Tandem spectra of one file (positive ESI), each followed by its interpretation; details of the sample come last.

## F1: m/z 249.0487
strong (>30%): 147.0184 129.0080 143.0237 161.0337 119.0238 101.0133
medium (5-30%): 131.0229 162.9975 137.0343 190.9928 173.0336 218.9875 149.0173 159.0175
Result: Likely calcium adduct ion: CaC11H14N2Cl+. It comes off at 18 s.

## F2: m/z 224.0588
strong (>30%): 162.0594 [C6H12NO2S+ (loss of CH2O3)]
medium (5-30%): 134.0646 [C5H12NOS+ (loss of C2H2O4)] 144.0492 [C6H10NOS+ (loss of CH4O4)] 116.0544 [C5H10NS+] 163.0630 164.0379 [C5H10NO3S+ (loss of C2H4O2)]
weak (<5%): 106.0703 107.0538 145.0512 132.0858
Result: Ion formula probably C7H14NO5S+. This ion alone may not settle the call. It comes off at 48 s.

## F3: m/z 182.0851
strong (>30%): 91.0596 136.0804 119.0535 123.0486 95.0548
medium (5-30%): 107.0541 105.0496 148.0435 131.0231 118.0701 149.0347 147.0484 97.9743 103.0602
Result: Precursor loses CH2O2 to 136.0804, C2H5NO2 to 107.0541. It comes off at 34 s.

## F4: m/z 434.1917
strong (>30%): 434.1911 [C17H32N5O4S2+ (precursor)] 169.1010 201.0716
medium (5-30%): 127.0912 392.1798 [C15H30N5O3S2+ (loss of C2H2O)] 323.1588 [C12H27N4O2S2+] 416.1806 [C17H30N5O3S2+ (loss of H2O)] 272.1464 374.1725 257.1990 [C12H25N4O2+] 289.1698 [C12H25N4O2S+] 240.1753 306.1349 235.0558 [C11H11N2O2S+]
Result: Ion C17H32N5O4S2+, likely [M+H]+ of C17H31N5O4S2; structure open. It comes off at 55 s.

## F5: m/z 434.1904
strong (>30%): 434.1909 [C17H32N5O4S2+ (precursor)] 169.1015 [C13H13+] 201.0722
medium (5-30%): 392.1786 [C15H30N5O3S2+ (loss of C2H2O)] 162.0595 [C6H12NO2S+] 127.0924 323.1602 240.1737 416.1793 [C17H30N5O3S2+ (loss of H2O)] 289.1712 [C12H25N4O2S+] 246.0363 [C8H12N3O2S2+] 374.1674 417.1687 306.1340
Result: Ion C17H32N5O4S2+, likely [M+H]+ of C17H31N5O4S2; structure open. A better scan would help confirm this. It comes off at 49 s.

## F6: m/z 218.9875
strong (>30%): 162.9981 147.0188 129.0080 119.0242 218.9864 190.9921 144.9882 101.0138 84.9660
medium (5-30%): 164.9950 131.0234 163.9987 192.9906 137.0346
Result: Precursor loses CO to 190.9921, C2H2O3 to 144.9882. It comes off at 19 s.

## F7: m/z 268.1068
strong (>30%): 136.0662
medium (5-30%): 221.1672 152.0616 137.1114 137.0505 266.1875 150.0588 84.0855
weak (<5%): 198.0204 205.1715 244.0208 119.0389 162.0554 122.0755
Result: Ion formula probably C10H14N5O4+. A better scan would help confirm this. Much of the strong signal is not assigned to this ion. It comes off at 39 s.

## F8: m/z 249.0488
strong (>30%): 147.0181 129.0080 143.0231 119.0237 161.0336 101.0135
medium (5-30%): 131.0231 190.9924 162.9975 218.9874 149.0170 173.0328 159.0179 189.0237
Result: Likely calcium adduct ion: CaC11H14N2Cl+. It comes off at 21 s.

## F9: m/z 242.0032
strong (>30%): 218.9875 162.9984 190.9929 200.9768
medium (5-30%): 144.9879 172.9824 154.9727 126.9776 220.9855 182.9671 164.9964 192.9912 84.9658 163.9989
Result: Likely inorganic or metal-containing ion. It comes off at 19 s.

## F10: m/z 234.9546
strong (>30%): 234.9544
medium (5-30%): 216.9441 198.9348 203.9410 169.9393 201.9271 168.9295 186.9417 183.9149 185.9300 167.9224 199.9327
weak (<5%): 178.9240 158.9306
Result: Likely inorganic or metal-containing ion. It comes off at 3 s.

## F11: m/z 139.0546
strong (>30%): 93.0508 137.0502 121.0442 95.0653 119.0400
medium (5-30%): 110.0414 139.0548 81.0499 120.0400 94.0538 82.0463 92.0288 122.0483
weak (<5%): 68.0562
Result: Precursor loses H2O to 121.0442, CO2 to 95.0653. It comes off at 24 s.

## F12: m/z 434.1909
strong (>30%): 434.1895 [C17H32N5O4S2+ (precursor)] 169.1023 [C13H13+]
medium (5-30%): 201.0726 392.1821 [C15H30N5O3S2+ (loss of C2H2O)] 289.1712 [C12H25N4O2S+] 127.0907 246.0382 [C8H12N3O2S2+] 374.1756 272.1435 [C12H22N3O2S+] 162.0599 [C6H12NO2S+] 235.0589 159.0631 306.1325 [C12H24N3O2S2+] 417.1739
Result: Ion C17H32N5O4S2+, likely [M+H]+ of C17H31N5O4S2; structure open. A better scan would help confirm this. It comes off at 48 s.

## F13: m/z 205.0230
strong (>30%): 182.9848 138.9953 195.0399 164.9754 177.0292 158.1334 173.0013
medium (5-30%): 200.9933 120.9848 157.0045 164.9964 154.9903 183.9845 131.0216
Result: Likely iron adduct ion: FeC6H15NOS+. It comes off at 24 s.

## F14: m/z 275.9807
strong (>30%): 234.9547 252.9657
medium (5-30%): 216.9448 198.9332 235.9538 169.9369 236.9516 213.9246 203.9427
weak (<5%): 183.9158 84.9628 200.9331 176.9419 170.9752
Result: Likely inorganic or metal-containing ion. It comes off at 5 s.

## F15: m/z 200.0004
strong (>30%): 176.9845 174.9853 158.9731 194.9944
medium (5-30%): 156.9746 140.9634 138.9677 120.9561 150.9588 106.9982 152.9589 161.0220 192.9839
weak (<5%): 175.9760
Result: Likely inorganic or metal-containing ion. It comes off at 99 s.

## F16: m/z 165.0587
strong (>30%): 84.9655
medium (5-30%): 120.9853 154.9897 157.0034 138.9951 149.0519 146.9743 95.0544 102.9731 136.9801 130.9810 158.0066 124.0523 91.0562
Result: Likely inorganic or metal-containing ion. A better scan would help confirm this. It comes off at 29 s.

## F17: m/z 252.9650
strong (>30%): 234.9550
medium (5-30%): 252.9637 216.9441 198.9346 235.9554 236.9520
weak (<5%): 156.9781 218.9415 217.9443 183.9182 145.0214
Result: Likely inorganic or metal-containing ion. It comes off at 110 s.

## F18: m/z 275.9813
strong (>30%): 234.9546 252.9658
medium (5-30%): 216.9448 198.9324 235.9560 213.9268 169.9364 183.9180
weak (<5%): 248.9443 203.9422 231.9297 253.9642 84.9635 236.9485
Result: Likely inorganic or metal-containing ion. It comes off at 10 s.

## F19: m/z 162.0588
strong (>30%): 116.0546 [C5H10NS+ (loss of CH2O2)] 134.0648 [C5H12NOS+ (loss of CO)] 162.0584 [C6H12NO2S+ (precursor)] 144.0495 [C6H10NOS+ (loss of H2O)] 89.0437 133.0566
medium (5-30%): 107.0541 [C4H11OS+ (loss of C2HNO)] 117.0605 79.0599 105.0486 114.1324 106.0709 91.0597 103.0465
Result: Ion formula probably C6H12NO2S+. A better scan would help confirm this. It comes off at 44 s.

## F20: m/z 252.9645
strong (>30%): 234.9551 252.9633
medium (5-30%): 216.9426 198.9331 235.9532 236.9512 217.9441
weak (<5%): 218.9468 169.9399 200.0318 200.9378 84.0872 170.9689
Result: Likely inorganic or metal-containing ion. It comes off at 76 s.

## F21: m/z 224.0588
strong (>30%): 162.0591 [C6H12NO2S+ (loss of CH2O3)]
medium (5-30%): 134.0644 [C5H12NOS+ (loss of C2H2O4)] 144.0490 [C6H10NOS+ (loss of CH4O4)] 116.0541 [C5H10NS+] 164.0386 [C5H10NO3S+ (loss of C2H4O2)] 163.0623
weak (<5%): 106.0700 107.0539 136.0432
Result: Ion formula probably C7H14NO5S+. This ion alone may not settle the call. It comes off at 50 s.

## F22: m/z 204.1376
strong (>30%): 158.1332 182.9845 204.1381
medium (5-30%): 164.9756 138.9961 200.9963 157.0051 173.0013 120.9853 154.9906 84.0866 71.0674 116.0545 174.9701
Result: Precursor loses CH2O2 to 158.1332. It comes off at 34 s.

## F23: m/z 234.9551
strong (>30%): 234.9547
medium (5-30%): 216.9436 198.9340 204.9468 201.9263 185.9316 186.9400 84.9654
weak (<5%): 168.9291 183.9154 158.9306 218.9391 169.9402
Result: Likely inorganic or metal-containing ion. It comes off at 90 s.

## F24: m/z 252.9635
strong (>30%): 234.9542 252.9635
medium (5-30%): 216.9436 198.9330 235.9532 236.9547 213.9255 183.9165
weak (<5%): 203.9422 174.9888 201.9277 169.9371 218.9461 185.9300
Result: Likely inorganic or metal-containing ion. It comes off at 2 s.

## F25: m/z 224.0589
strong (>30%): 162.0592 [C6H12NO2S+ (loss of CH2O3)]
medium (5-30%): 134.0653 144.0501 116.0542 [C5H10NS+] 164.0388 [C5H10NO3S+ (loss of C2H4O2)] 106.0696 [C4H12NS+]
weak (<5%): 163.0610 107.0543 174.9879 184.9708 145.0518
Result: Ion formula probably C7H14NO5S+. This ion alone may not settle the call. It comes off at 38 s.

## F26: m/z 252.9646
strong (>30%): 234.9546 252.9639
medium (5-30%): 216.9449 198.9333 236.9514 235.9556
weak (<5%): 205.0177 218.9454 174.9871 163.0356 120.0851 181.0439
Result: Likely inorganic or metal-containing ion. It comes off at 111 s.

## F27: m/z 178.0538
strong (>30%): 150.0590 [C5H12NO2S+ (loss of CO)]
medium (5-30%): 132.0490 [C5H10NOS+ (loss of CH2O2)] 158.9739 160.0786 81.0389 104.0556 162.0572 174.9872 151.0587 106.0340 160.0581 159.0702 136.0437 [C4H10NO2S+ (loss of C2H2O)] 105.0492
Result: Ion C6H12NO3S+, likely [M+H]+ of C6H11NO3S; structure open. A better scan would help confirm this. It comes off at 53 s.
Ranked candidates for C6H11NO3S [M+H]+: N-formyl-l-methionine, CSCCC(NC=O)C(=O)O: 0.09; 2-acetamido-4-sulfanylbutanoic acid, CC(=O)NC(CCS)C(=O)O: 0.06; none of these: 0.85

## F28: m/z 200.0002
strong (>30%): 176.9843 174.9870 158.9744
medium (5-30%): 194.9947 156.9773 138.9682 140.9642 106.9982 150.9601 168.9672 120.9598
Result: Likely inorganic or metal-containing ion. It comes off at 81 s.

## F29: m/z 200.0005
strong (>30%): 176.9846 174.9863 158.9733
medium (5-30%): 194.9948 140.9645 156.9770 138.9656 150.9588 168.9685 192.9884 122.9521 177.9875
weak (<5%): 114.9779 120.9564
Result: Likely inorganic or metal-containing ion. It comes off at 3 s.

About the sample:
Organism: Mus musculus
Mass spectrometer: impact
Treatment: Trypanosoma cruzi infection (CL+Luc)
Health: Chagas disease (infected)
Latitude and longitude as deposited: 32.84 N, 117.26 W
Time: day 49 post-infection
Extract: 50% methanol
Method: LC-MS C18 positive ESI, maXis Impact
Material: feces
Infection phase: post
Tags: Chagas, fecal, Trypanosoma cruzi
